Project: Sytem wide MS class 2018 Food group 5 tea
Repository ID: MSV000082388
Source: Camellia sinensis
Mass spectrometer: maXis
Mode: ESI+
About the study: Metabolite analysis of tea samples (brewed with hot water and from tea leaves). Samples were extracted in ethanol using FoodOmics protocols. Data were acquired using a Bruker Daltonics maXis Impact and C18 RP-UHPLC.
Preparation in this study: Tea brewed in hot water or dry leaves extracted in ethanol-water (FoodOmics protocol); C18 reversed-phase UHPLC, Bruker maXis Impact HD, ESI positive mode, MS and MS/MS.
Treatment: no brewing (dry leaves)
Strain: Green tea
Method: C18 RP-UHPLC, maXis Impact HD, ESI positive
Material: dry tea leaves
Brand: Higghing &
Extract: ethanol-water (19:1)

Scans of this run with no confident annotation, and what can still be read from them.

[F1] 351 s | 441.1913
[139.039 <999>(C7H7O3+)  151.038 <771>(C8H7O3+)  273.147 <693>(C17H21O3+)  163.038 <683>(C9H7O3+)  319.080 <350>(C16H15O7+)  217.085 <268>(C13H13O3+)  181.047 <257>  191.072 <219>  205.085 <205>(C12H13O3+)  135.043 <154>(C8H7O2+)  274.151 <149>  135.117 <149>(C10H15+)  385.127 <139>(C21H21O7+ (loss of C4H8))  109.102 <124>(C8H13+)]
Assignment: Ion formula probably C25H29O7+. (p = 0.80)

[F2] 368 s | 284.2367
[200.143 <999>(C14H18N+ (loss of C6H12))  284.240 <404>(precursor)  158.095 <126>(C11H12N+)  146.096 <115>(C10H12N+)  214.157 <101>  172.112 <90>(C12H14N+)  174.125 <88>  201.144 <88>  145.086 <86>  121.087 <77>  144.078 <73>  160.112 <70>(C11H14N+)  132.082 <57>  228.173 <56>(C16H22N+ (loss of C4H8))]
Assignment: Ion formula probably C20H30N+. (p = 0.81)

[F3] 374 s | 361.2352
[361.234 <999>(precursor)  209.115 <779>(C10H18NaO3+)  343.224 <184>(C20H32NaO3+ (loss of H2O))  210.119 <58>  359.217 <50>  223.134 <46>  291.163 <45>  166.097 <39>]
Assignment: Ion formula probably C20H34NaO4+. (p = 0.89)

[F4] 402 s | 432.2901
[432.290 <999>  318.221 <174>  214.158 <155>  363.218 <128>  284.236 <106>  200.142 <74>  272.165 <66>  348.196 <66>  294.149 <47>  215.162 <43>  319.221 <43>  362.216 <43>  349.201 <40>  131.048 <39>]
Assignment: Formula candidates: C29H38NO2+ 0.73. If C29H38NO2+: fragments: 348.196 C23H26NO2+, 318.221 C23H28N+, 294.149 C19H20NO2+, 284.236 C20H30N+, 272.165 C17H22NO2+, 214.158 C15H20N+, 200.142 C14H18N+, 131.048 C9H7O+.

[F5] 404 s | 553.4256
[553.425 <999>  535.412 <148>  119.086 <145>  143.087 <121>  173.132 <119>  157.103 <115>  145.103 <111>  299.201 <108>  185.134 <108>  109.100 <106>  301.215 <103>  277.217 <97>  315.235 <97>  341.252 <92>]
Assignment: Ion formula probably C36H57O4+.

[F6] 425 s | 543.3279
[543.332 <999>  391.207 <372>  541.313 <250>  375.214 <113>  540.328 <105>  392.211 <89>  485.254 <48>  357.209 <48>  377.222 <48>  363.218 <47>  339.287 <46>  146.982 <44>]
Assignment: Ion formula probably C30H48NaO7+.

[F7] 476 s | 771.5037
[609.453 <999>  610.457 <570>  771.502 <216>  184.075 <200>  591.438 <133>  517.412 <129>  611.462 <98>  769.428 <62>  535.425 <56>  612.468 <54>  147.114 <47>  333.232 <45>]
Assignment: Mass differences fit C6H10O5 to 609.453, C6H12O6 to 591.438.

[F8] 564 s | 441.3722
[441.374 <999>(precursor)  287.236 <149>(C20H31O+)  233.189 <102>(C16H25O+)  191.177 <88>  135.118 <76>  189.163 <65>(C14H21+)  423.363 <65>(C30H47O+ (loss of H2O))  215.178 <57>(C16H23+)  149.095 <55>(C10H13O+)  149.133 <45>(C11H17+)  121.102 <40>  137.134 <40>  109.103 <37>  123.117 <35>(C9H15+)]
Assignment: [M+H]+ of C30H48O2; probably 11-oxo-alpha-amyrin, CC1CCC2(C)CCC3(C)C(=CC(=O)C4C5(C)CCC(O)C(C)(C)C5CCC43C)C2C1C or a near isomer. Likely class: Prenol lipids. (p = 0.80).
Candidates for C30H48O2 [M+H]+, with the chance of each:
11-oxo-beta-amyrin, CC1(C)CCC2(C)CCC3(C)C(=CC(=O)C4C5(C)CCC(O)C(C)(C)C5CCC43C)C2C1, p=0.28
11-oxo-alpha-amyrin, CC1CCC2(C)CCC3(C)C(=CC(=O)C4C5(C)CCC(O)C(C)(C)C5CCC43C)C2C1C, p=0.17
other, p=0.55

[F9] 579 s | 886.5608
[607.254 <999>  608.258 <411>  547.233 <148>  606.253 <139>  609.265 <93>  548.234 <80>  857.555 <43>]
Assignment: Ion formula probably C55H73N4O6+. What was isolated is the M+1 isotope of that ion. (p = 0.58)

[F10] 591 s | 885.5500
[607.256 <999>(C35H35N4O6+)  608.259 <444>  547.237 <194>(C35H33NO5+•)  606.246 <129>(C35H34N4O6+•)  609.262 <109>  548.242 <97>(C35H34NO5+)  885.552 <73>(precursor)  857.555 <52>(C54H73N4O5+ (loss of CO))  610.267 <35>  549.239 <29>  578.529 <23>  760.482 <22>  882.513 <21>]
Assignment: Ion C55H73N4O6+, likely [M+H]+ of C55H72N4O6; structure open. Likely class: Tetrapyrroles and derivatives. (p = 0.89).
Candidates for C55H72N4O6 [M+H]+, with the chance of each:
C=CC1=C(C)C2=NC1=CC1=NC(=C(CC)C1=CO)C=c1[nH]c3c(c1C)C(=O)C(C(=O)OC)C=3C1=NC(=C2)C(C)C1CCC(=O)OCC=C(C)CCCC(C)CCCC(C)CCCC(C)C, p=0.30
C=CC1=C(C)C2=NC1=CC1=NC(=CC3=NC4=C(C5=NC(=C2)C(C)C5CCC(=O)OCC=C(C)CCCC(C)CCCC(C)CCCC(C)C)C(O)(C(=O)OC)C(=O)C4=C3C)C(CC)=C1C, p=0.07
C=CC1=C2C=C3N=C(C=c4[nH]c5c(c4C)C(=O)C(C(=O)OC)C=5C4=NC(=CC(=N2)C1=CO)C(C)C4CCC(=O)OCC=C(C)CCCC(C)CCCC(C)CCCC(C)C)C(CC)=C3C, p=0.04
other, p=0.59

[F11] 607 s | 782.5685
[184.073 <999>(C5H15NO4P+)  146.982 <133>  780.551 <109>  597.484 <97>  782.569 <84>(precursor)  721.479 <82>  185.077 <59>  598.488 <37>  575.509 <35>  722.479 <27>  124.999 <24>  86.097 <21>]
Assignment: Ion formula probably C44H81NO8P+. Likely class: Glycerophospholipids. (p = 0.70)

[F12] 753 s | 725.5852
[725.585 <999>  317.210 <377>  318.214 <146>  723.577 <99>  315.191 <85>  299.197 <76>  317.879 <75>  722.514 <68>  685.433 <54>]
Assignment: Formula candidates: C41H82NaO8+ 0.12.

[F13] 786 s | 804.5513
[146.982 <999>(C2H5NaO4P+)  804.553 <721>(precursor)  621.486 <619>  745.476 <580>(C41H71NaO8P+ (loss of C3H9N))  747.494 <333>(C41H73NaO8P+ (loss of C3H7N))  623.499 <331>  622.486 <327>  746.477 <321>  599.503 <239>(C39H67O4+)  601.519 <148>(C39H69O4+)  600.508 <117>  624.503 <115>  184.072 <85>  748.500 <77>]
Assignment: Tentatively the lipid PC 36:4 (C44H80NO8P, [M+Na]+). (p = 0.59)

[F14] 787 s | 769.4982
[195.002 <999>(C3H9NaO6P+)  769.496 <153>(precursor)  767.483 <144>  575.502 <144>  573.481 <81>  226.951 <70>  597.481 <66>  595.466 <64>  629.553 <57>  196.005 <49>  576.507 <43>  596.466 <38>  184.073 <27>]
Assignment: Ion formula probably C40H75NaO10P+.
